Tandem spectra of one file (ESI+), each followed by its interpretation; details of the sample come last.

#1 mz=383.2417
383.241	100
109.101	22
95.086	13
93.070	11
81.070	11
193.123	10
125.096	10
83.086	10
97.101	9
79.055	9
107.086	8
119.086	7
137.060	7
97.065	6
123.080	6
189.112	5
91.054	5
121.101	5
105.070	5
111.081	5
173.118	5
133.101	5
Fragment formulas: 109.101 C8H13+, 95.086 C7H11+, 93.070 C7H9+, 81.070 C6H9+. Tentative composition C21H35O6+. (p = 0.73). Elutes at 692 s.

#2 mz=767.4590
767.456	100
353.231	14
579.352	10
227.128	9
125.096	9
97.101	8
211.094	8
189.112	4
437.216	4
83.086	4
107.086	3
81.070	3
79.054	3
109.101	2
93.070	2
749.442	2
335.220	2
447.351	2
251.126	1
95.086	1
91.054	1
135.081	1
Small ions: 125.096 C8H13O+, 107.086 C8H11+, 97.101 C7H13+, 83.086 C6H11+, 81.070 C6H9+. Elutes at 693 s.

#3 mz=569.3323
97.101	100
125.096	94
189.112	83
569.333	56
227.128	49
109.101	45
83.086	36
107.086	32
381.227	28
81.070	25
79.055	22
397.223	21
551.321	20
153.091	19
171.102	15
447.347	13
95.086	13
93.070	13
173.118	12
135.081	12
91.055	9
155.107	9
Tentative formulas, best first: C30H49O10+ (score 0.87, explains 100%). Assuming C30H49O10+: main product ions: 125.096 C8H13O+, 97.101 C7H13+. Precursor loses H2O to 551.321. Elutes at 694 s.

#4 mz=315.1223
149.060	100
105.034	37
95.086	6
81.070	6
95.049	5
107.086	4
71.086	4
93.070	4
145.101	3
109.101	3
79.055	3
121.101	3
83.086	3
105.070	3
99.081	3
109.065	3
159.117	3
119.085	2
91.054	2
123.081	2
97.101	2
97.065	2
Likely Diethylene glycol dibenzoate, O=C(OCCOCCOC(=O)c1ccccc1)c1ccccc1 (C18H18O5, [M+H]+). Class: Benzene and substituted derivatives. (p = 0.84). Elutes at 707 s.
Structure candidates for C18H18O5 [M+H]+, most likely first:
Diethylene glycol dibenzoate, O=C(OCCOCCOC(=O)c1ccccc1)c1ccccc1: 84%
something else: 16%

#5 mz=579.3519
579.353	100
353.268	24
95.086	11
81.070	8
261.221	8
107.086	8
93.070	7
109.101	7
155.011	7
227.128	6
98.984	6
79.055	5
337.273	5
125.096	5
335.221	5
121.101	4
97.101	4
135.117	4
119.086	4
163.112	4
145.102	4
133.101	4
Tentative formulas, best first: C32H51O9+ (score 0.78, explains 90%); C30H52NaO9+ (score 0.19, explains 100%). Assuming C32H51O9+: peaks explained: 353.268 C21H37O4+, 261.221 C18H29O+, 107.086 C8H11+, 95.086 C7H11+, 93.070 C7H9+, 81.070 C6H9+. Elutes at 714 s.

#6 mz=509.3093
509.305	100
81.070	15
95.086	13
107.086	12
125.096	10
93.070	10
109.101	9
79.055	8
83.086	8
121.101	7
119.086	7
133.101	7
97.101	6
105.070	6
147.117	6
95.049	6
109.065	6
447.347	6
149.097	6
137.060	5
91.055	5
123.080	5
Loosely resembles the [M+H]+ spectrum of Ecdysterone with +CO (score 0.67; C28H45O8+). Tentative formulas, best first: C28H45O8+ (score 0.22, explains 96%). Small ions: 109.101 C8H13+, 107.086 C8H11+, 95.086 C7H11+, 93.070 C7H9+, 81.070 C6H9+. Elutes at 725 s.

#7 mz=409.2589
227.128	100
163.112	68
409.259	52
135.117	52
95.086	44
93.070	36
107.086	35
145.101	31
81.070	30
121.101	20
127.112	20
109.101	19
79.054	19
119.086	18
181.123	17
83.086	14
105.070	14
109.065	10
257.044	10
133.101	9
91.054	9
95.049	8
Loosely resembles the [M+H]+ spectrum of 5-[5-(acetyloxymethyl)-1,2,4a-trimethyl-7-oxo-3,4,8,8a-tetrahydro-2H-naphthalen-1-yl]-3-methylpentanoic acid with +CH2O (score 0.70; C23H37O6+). Tentative formulas, best first: C23H37O6+ (score 0.82, explains 97%). Assuming C23H37O6+: fragments: 227.128 C12H19O4+, 163.112 C11H15O+, 135.117 C10H15+, 107.086 C8H11+, 95.086 C7H11+, 93.070 C7H9+. Elutes at 728 s.

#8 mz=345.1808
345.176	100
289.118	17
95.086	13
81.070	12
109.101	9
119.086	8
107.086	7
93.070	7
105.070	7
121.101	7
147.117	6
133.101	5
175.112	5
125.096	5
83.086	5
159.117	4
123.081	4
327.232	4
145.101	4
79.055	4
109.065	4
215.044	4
Tentative formulas, best first: C19H25N2O4+ (score 0.64, explains 96%). The first would be C19H24N2O4 as [M+H]+. Assuming C19H25N2O4+: peaks explained: 289.118 C15H17N2O4+, 95.086 C7H11+. Precursor loses C4H8 to 289.118. Elutes at 729 s.

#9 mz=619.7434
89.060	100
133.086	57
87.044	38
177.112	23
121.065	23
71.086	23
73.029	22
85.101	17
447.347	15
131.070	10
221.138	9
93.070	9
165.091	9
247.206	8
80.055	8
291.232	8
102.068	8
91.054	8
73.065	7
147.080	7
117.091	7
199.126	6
Small ions: 133.086 C6H13O3+, 121.065 C8H9O+, 89.060 C4H9O2+, 87.044 C4H7O2+, 71.086 C5H11+. Possible markers: 133.086 (polyethylene glycol unit), 89.060 (polyethylene glycol unit). Elutes at 733 s.

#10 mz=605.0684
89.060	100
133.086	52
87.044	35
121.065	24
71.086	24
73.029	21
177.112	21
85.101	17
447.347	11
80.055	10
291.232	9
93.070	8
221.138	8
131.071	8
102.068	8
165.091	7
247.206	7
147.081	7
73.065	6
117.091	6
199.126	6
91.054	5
Tentative formulas, best first: C27H22ClO14+ (score 0.09, explains 85%). Small ions: 133.086 C6H13O3+, 121.065 C8H9O+, 89.060 C4H9O2+, 87.044 C4H7O2+, 71.086 C5H11+. Possible markers: 133.086 (polyethylene glycol unit), 89.060 (polyethylene glycol unit). Elutes at 734 s.

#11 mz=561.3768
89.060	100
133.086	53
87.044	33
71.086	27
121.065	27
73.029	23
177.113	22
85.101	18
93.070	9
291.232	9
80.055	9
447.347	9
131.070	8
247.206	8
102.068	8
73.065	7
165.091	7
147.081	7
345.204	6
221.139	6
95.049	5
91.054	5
Tentative composition C33H53O7+. Another ion of the same compound would help confirm this. (p = 0.51). Elutes at 736 s.

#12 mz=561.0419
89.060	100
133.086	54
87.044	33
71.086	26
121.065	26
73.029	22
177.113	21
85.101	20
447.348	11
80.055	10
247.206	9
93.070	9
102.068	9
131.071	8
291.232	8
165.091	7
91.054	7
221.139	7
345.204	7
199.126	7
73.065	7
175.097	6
Small ions: 133.086 C6H13O3+, 121.065 C8H9O+, 89.060 C4H9O2+, 87.044 C4H7O2+, 71.086 C5H11+. Possible markers: 133.086 (polyethylene glycol unit), 89.060 (polyethylene glycol unit). Elutes at 737 s.

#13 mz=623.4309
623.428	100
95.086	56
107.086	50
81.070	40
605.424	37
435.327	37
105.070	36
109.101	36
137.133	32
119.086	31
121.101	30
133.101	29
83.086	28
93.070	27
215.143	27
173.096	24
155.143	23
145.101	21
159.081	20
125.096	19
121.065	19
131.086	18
Assigned ions: 435.327 C30H43O2+, 109.101 C8H13+, 107.086 C8H11+, 105.070 C8H9+, 95.086 C7H11+, 81.070 C6H9+. Tentative composition C39H59O6+. (p = 0.58). Elutes at 743 s.

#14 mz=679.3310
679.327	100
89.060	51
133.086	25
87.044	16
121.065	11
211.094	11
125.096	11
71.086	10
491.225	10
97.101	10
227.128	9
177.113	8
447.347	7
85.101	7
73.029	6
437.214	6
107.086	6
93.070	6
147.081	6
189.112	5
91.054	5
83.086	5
Tentative formulas, best first: C33H52NaO13+ (score 0.21, explains 100%). Small ions: 133.086 C6H13O3+, 125.096 C8H13O+, 121.065 C8H9O+, 89.060 C4H9O2+, 87.044 C4H7O2+. Possible markers: 133.086 (polyethylene glycol unit), 89.060 (polyethylene glycol unit). Elutes at 751 s.

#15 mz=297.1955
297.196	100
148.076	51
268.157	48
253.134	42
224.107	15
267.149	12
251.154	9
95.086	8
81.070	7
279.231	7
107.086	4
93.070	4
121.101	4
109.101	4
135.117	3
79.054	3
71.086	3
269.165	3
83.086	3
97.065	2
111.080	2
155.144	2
Fragment formulas: 267.149 C17H19N2O+, 253.134 C16H17N2O+, 251.154 C17H19N2+, 224.107 C15H14NO+, 148.076 C9H10NO+, 95.086 C7H11+. C19H25N2O+; most likely C19H24N2O as [M+H]+. No structure assigned. Class: Benzene and substituted derivatives. (p = 0.83). Elutes at 760 s.
Structure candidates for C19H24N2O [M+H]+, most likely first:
[4-(diethylamino)phenyl]-[4-(ethylamino)phenyl]methanone, CCNc1ccc(C(=O)c2ccc(N(CC)CC)cc2)cc1: 11%
[4-(diethylamino)phenyl]-[4-(dimethylamino)phenyl]methanone, CCN(CC)c1ccc(C(=O)c2ccc(N(C)C)cc2)cc1: 7%
something else: 82%

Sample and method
Species: Solanum lycopersicum
Acquired on: Q Exactive
Preparation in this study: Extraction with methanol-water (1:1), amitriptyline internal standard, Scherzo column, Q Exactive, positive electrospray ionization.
This injection: extract: methanol-water (1:1); material: Skin; method: Scherzo column, positive ESI, Q Exactive
Dataset: Tomato Endophyte Positive Mode
Keywords: Tomato, Endophyte
Repository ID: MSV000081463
